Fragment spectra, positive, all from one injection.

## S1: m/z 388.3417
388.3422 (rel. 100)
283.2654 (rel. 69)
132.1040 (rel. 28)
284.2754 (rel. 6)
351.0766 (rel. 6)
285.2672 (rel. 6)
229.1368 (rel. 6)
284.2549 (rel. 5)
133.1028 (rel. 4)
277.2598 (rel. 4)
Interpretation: Ion formula probably C22H46NO4+. This scan alone may not settle the call. tR 359 s.

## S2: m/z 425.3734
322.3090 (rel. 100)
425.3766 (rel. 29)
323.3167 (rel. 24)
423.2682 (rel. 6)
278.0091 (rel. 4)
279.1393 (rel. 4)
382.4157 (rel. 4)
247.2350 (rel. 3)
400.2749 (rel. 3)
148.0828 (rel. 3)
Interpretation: [M+H]+ of C25H48N2O3; a weak lead is CCCCCCCCC=CCCCCCCCC(=O)NCCC[N+](C)(C)CC(=O)[O-] or something close to it. This scan alone may not settle the call. tR 359 s.
Annotated peaks: 322.3090 C21H40NO+ | 425.3766 C25H49N2O3+ precursor
Structure candidates, most likely first: CCCCCCCCC=CCCCCCCCC(=O)NCCC[N+](C)(C)CC(=O)[O-] as [M+H]+ 0.52 | CCCCCCCCC=CCCCCCCCC(=O)NCCC[N+](C)(C)CC(=O)O as [M]+ 0.07 | none of these 0.41

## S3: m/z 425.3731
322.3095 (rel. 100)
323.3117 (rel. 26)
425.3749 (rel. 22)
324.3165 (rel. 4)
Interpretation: [M+H]+ of C25H48N2O3; a weak lead is CCCCCCCCC=CCCCCCCCC(=O)NCCC[N+](C)(C)CC(=O)[O-] or something close to it. tR 360 s.
Annotated peaks: 322.3095 C21H40NO+ | 425.3749 C25H49N2O3+ precursor
Structure candidates for C25H48N2O3 [M+H]+, most likely first: CCCCCCCCC=CCCCCCCCC(=O)NCCC[N+](C)(C)CC(=O)[O-] 0.69 | none of these 0.31

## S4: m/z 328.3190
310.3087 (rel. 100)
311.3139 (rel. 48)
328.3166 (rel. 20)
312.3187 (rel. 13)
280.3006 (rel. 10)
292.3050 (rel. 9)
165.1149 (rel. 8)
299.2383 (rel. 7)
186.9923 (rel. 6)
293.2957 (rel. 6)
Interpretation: Ion formula probably C20H42NO2+. tR 360 s.
Annotated peaks: 280.3006 C19H38N+ (loss of CH4O2) | 310.3087 C20H40NO+ (loss of H2O)
Structure candidates for C20H41NO2 [M+H]+, most likely first: N,N-Dimethylsphingosine, CCCCCCCCCCCCCC=CC(O)C(CO)N(C)C 0.11 | 2-(methylamino)nonadec-4-ene-1,3-diol, CCCCCCCCCCCCCCC=CC(O)C(CO)NC 0.04 | none of these 0.85

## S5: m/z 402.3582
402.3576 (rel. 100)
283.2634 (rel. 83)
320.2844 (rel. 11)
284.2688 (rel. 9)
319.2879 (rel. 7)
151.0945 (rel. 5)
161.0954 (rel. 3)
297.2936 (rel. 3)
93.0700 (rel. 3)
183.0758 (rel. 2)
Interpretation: Ion formula probably C23H48NO4+. This scan alone may not settle the call. tR 361 s.
Annotated peaks: 283.2634 C18H35O2+ | 402.3576 C23H48NO4+ precursor

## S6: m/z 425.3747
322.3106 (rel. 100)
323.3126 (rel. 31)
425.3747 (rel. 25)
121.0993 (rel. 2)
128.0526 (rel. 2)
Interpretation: [M+H]+ of C25H48N2O3; a weak lead is CCCCCCCCC=CCCCCCCCC(=O)NCCC[N+](C)(C)CC(=O)[O-] or something close to it. tR 362 s.
Annotated peaks: 322.3106 C21H40NO+ | 425.3747 C25H49N2O3+ precursor
Structure candidates for C25H48N2O3 [M+H]+, most likely first: CCCCCCCCC=CCCCCCCCC(=O)NCCC[N+](C)(C)CC(=O)[O-] 0.69 | none of these 0.31

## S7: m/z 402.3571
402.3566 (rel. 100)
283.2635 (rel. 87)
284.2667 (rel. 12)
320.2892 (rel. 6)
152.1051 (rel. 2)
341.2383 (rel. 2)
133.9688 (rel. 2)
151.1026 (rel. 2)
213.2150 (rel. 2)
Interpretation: Ion formula probably C23H48NO4+. This scan alone may not settle the call. tR 362 s.
Annotated peaks: 283.2635 C18H35O2+ | 402.3566 C23H48NO4+ precursor

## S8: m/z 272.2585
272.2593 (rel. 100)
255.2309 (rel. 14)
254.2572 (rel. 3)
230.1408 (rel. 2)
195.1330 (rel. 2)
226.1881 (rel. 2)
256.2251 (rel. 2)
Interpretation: C16H34NO2+; most likely C16H33NO2 as [M+H]+. No structure assigned. tR 364 s.
Annotated peaks: 255.2309 C16H31O2+ (loss of NH3) | 256.2251 C15H30NO2+ (loss of CH4) | 272.2593 C16H34NO2+ precursor

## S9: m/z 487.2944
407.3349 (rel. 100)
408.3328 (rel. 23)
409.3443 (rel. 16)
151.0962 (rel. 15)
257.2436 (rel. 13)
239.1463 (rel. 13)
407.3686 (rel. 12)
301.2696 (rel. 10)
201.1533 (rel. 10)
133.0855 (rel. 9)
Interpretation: Ion formula probably C22H47O9S+. This scan alone may not settle the call. tR 368 s.
Annotated peaks: 133.0855 C6H13O3+ | 151.0962 C6H15O4+ | 239.1463 C14H23OS+ | 407.3349 C22H47O6+ (loss of SO3)
Structure candidates for C22H46O9S [M+H]+, most likely first: C12-alkyl-5-ethoxy-sulfate, CCCCCCCCCCCCOCCOCCOCCOCCOCCOS(=O)(=O)O 0.27 | none of these 0.73

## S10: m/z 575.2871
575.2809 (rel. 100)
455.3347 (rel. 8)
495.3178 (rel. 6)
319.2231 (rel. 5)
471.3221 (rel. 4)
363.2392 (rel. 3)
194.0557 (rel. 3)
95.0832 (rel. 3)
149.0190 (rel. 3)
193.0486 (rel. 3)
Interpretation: Neutral losses: HPO3 to 495.3178. tR 370 s.

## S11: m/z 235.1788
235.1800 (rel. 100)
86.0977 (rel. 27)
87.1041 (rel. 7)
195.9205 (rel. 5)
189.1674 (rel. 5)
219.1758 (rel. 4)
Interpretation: Ion formula probably C14H23N2O+. This scan alone may not settle the call. tR 371 s.

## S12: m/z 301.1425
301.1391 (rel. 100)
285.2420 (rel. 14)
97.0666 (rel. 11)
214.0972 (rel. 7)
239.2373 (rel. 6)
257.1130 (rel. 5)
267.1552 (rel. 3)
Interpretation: Ion formula probably C16H22NaO4+. This scan alone may not settle the call. tR 376 s.

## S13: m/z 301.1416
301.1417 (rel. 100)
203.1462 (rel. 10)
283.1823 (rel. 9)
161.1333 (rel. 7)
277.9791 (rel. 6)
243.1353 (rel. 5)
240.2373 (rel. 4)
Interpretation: Ion formula probably C16H22NaO4+. This scan alone may not settle the call. tR 378 s.

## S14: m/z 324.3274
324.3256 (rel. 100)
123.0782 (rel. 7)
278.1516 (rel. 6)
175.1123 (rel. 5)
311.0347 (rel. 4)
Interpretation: Ion formula probably C21H42NO+. Possibly formed in the source. tR 384 s.

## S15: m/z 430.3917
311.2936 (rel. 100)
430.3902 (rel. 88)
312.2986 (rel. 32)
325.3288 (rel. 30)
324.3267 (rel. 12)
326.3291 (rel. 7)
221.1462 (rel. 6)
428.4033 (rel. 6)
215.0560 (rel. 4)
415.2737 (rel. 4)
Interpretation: Ion formula probably C25H52NO4+. This scan alone may not settle the call. tR 390 s.
Annotated peaks: 311.2936 C20H39O2+ | 324.3267 C21H42NO+ | 430.3902 C25H52NO4+ precursor

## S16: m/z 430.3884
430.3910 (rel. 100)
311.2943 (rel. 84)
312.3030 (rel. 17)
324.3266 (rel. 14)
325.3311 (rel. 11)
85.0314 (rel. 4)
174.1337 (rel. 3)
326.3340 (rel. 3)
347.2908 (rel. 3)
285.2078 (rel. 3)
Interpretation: [M]+ of C25H52NO4; a weak lead is bis(2-hydroxyethyl)-methyl-(2-octadecanoyloxyethyl)azanium, CCCCCCCCCCCCCCCCCC(=O)OCC[N+](C)(CCO)CCO or something close to it. tR 391 s.
Annotated peaks: 311.2943 C20H39O2+ | 324.3266 C21H42NO+ | 430.3910 C25H52NO4+ precursor
Structure candidates, most likely first: bis(2-hydroxyethyl)-methyl-(2-octadecanoyloxyethyl)azanium, CCCCCCCCCCCCCCCCCC(=O)OCC[N+](C)(CCO)CCO as [M]+ 0.57 | 2-(2-prop-2-enoxyethoxy)ethyl octadecanoate, C=CCOCCOCCOC(=O)CCCCCCCCCCCCCCCCC as [M+NH4]+ 0.04 | 2-[2-[2-(methylamino)ethoxy]ethoxy]ethyl octadecanoate, CCCCCCCCCCCCCCCCCC(=O)OCCOCCOCCNC as [M+H]+ 0.03 | none of these 0.36

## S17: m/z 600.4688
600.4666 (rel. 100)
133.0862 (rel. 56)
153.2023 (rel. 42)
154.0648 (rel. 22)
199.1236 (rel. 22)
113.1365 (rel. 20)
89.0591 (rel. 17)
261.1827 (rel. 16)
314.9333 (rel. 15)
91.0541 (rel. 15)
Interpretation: Ion formula probably C30H66NO10+. tR 395 s.

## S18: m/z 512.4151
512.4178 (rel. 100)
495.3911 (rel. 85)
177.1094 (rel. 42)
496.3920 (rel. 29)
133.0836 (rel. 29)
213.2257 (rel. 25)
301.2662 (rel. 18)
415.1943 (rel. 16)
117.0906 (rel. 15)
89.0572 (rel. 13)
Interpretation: C26H58NO8+; most likely C26H54O8 as [M+NH4]+. No structure assigned. tR 395 s.

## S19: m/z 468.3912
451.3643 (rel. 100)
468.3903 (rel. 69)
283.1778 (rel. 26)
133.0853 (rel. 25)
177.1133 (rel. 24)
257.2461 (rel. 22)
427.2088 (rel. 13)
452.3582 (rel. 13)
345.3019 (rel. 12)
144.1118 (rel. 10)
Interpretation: C24H54NO7+; most likely C24H50O7 as [M+NH4]+. No structure assigned. This scan alone may not settle the call. tR 397 s.
Annotated peaks: 257.2461 C16H33O2+ | 451.3643 C24H51O7+ (loss of NH3) | 452.3582 C23H50NO7+ (loss of CH4) | 468.3903 C24H54NO7+ precursor
Structure candidates for C24H50O7 [M+NH4]+, most likely first: Hexaethylene glycol monododecyl ether, CCCCCCCCCCCCOCCOCCOCCOCCOCCOCCO 0.24 | none of these 0.76

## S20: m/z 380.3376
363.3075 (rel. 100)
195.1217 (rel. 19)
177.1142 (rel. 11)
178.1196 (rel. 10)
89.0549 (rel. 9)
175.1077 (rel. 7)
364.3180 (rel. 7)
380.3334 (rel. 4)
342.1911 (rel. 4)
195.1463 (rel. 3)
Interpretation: [M+NH4]+ of C20H42O5; probably 3,6,9,12-Tetraoxatetracosan-1-ol, CCCCCCCCCCCCOCCOCCOCCOCCO or a near isomer. tR 399 s.
Annotated peaks: 195.1217 C8H19O5+ | 363.3075 C20H43O5+ (loss of NH3) | 380.3334 C20H46NO5+ precursor
Structure candidates for C20H42O5 [M+NH4]+, most likely first: 3,6,9,12-Tetraoxatetracosan-1-ol, CCCCCCCCCCCCOCCOCCOCCOCCO 0.82 | none of these 0.18

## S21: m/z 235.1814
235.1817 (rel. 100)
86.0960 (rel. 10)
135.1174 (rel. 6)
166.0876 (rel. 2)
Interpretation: C14H23N2O+; most likely C14H22N2O as [M+H]+. No structure assigned. tR 400 s.
Annotated peaks: 86.0960 C5H12N+ | 135.1174 C10H15+ | 235.1817 C14H23N2O+ precursor

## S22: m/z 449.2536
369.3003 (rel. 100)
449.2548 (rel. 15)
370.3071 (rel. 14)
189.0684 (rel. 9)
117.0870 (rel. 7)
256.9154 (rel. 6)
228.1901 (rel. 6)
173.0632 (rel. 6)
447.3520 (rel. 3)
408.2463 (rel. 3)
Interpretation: Ion formula C20H42NaO7S+; adduct and structure open. This scan alone may not settle the call. tR 404 s.

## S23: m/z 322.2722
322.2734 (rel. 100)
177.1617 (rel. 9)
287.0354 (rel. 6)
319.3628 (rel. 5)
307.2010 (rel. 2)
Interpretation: Ion formula probably C20H36NO2+. This scan alone may not settle the call. tR 405 s.

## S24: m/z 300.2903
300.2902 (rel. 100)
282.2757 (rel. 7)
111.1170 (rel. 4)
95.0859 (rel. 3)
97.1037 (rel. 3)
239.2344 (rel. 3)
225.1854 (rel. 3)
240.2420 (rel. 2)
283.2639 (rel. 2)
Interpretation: Ion formula C18H38NO2+; adduct and structure open. tR 405 s.

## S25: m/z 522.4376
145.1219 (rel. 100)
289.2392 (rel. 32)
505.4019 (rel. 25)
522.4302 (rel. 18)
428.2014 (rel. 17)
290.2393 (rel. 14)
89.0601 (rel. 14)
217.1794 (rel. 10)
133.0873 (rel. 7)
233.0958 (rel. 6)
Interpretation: Ion formula probably C28H60NO7+. This scan alone may not settle the call. tR 406 s.
Annotated peaks: 145.1219 C8H17O2+ | 217.1794 C12H25O3+ | 289.2392 C16H33O4+ | 522.4302 C28H60NO7+ precursor

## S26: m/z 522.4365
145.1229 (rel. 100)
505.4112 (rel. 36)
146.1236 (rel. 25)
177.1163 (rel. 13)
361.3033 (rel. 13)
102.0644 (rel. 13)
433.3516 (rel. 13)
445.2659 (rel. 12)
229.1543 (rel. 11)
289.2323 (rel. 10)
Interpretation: Ion formula probably C28H60NO7+. This scan alone may not settle the call. tR 407 s.
Annotated peaks: 145.1229 C8H17O2+ | 433.3516 C24H49O6+ (loss of C4H11NO) | 505.4112 C28H57O7+ (loss of NH3)

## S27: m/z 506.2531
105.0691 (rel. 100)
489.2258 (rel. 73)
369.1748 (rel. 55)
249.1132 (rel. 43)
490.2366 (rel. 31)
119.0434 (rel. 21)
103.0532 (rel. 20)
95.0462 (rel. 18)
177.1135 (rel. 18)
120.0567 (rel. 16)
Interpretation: Ion formula probably C29H31F3N5+. tR 413 s.
Annotated peaks: 103.0532 C8H7+ | 105.0691 C8H9+ | 120.0567 C6H6N3+ | 249.1132 C15H13N4+ | 369.1748 C25H22FN2+ | 489.2258 C29H28F3N4+ (loss of NH3) | 490.2366 C29H29F3N4+•
Structure candidates for C29H30F3N5 [M+H]+, most likely first: CC(Nc1cc(-c2c(-c3cccc(C(F)(F)F)c3)nc(C3CCNCC3)n2C)ccn1)c1ccccc1 0.38 | none of these 0.62

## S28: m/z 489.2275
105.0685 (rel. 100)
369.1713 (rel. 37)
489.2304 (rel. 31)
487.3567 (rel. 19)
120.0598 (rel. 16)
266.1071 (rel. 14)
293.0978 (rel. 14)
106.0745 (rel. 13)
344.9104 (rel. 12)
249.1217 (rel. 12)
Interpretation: Ion formula probably C30H33O6+. Another ion of the same compound would help confirm this. tR 413 s.

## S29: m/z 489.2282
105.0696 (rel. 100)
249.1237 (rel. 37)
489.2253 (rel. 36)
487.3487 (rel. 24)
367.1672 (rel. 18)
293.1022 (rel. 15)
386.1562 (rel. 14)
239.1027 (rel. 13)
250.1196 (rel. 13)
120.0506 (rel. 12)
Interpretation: Ion formula probably C30H33O6+. Another ion of the same compound would help confirm this. tR 413 s.
Annotated peaks: 105.0696 C8H9+ | 250.1196 C14H18O4+• | 293.1022 C15H17O6+ | 367.1672 C26H23O2+ | 489.2253 C30H33O6+ precursor

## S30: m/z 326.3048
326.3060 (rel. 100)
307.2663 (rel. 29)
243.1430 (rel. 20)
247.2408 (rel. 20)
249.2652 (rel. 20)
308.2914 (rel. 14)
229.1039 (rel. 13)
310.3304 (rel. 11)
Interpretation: Ion formula C20H40NO2+; adduct and structure open. tR 414 s.

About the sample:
Sample origin: Homo sapiens
Mass spectrometer: maXis
Preparation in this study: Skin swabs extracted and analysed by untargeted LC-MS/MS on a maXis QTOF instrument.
Clinical group: psoriasis
Material: skin swab
Data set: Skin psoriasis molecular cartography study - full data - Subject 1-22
Keywords: Skin, Psoriasis
